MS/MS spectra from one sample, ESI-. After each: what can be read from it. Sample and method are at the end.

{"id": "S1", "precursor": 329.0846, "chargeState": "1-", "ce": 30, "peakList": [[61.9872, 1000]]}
No annotation. RT = 141 s

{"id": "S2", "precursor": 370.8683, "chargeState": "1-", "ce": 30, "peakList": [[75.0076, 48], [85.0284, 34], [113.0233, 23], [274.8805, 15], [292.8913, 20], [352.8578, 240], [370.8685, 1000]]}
Likely inorganic or metal-containing ion. A better scan would help confirm this. RT = 142 s

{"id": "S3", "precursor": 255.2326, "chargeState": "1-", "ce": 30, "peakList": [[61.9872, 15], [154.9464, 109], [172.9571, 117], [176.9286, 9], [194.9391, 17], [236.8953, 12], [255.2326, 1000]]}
Ion formula probably C16H31O2-. RT = 142 s

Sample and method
Source: Mus musculus
Acquired on: Thermo Q Exactive HF-X Orbitrap
Preparation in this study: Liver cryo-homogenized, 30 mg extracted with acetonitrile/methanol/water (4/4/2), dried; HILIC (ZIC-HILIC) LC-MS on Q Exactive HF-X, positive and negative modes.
Treatment: fed (control)
Material: Liver
Extract: acetonitrile/methanol/water 4/4/2
Genotype: wild type
Method: HILIC negative mode
Dataset: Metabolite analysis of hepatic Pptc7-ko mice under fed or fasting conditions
